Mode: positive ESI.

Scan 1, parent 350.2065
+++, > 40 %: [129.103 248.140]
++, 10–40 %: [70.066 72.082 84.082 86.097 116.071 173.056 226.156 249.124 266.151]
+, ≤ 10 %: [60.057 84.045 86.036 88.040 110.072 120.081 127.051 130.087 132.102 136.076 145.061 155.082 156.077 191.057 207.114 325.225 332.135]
C18H28N3O4+; most likely C18H27N3O4 as [M+H]+. No structure assigned. A better scan would help confirm this. Retention time: 9.3 min.
Peak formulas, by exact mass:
- 266.151 C13H20N3O3+ loss of C5H8O
- 249.124 C13H17N2O3+
- 248.140 C13H18N3O2+
- 226.156 C11H20N3O2+
- 207.114 C11H15N2O2+
- 173.056 C6H9N2O4+
- 156.077 C6H10N3O2+
- 155.082 C7H11N2O2+
- 145.061 C5H9N2O3+
- 136.076 C8H10NO+
- 130.087 C6H12NO2+
- 129.103 C6H13N2O+
- 127.051 C5H7N2O2+
- 120.081 C8H10N+
- 116.071 C5H10NO2+
- 110.072 C5H8N3+
- 88.040 C3H6NO2+
- 86.097 C5H12N+
- 84.082 C5H10N+
- 84.045 C4H6NO+
- 72.082 C4H10N+
- 70.066 C4H8N+
Structure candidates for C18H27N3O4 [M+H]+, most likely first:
- Phe-Ile-Ala, CCC(C)C(NC(=O)C(N)Cc1ccccc1)C(=O)NC(C)C(=O)O (0.05)
- Leu-Phe-Ala, CC(C)CC(N)C(=O)NC(Cc1ccccc1)C(=O)NC(C)C(=O)O (0.04)
- Ile-Phe-Ala, CCC(C)C(N)C(=O)NC(Cc1ccccc1)C(=O)NC(C)C(=O)O (0.03)
- other (0.88)

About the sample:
Organism: Mus musculus
Acquired on: Q-Exactive
Study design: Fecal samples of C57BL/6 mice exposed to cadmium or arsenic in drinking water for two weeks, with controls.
Time: 2 weeks exposure
Strain: C57BL/6
Medium: drinking water
Material: feces
Method: nanoLC Q-Exactive positive DDA
Project: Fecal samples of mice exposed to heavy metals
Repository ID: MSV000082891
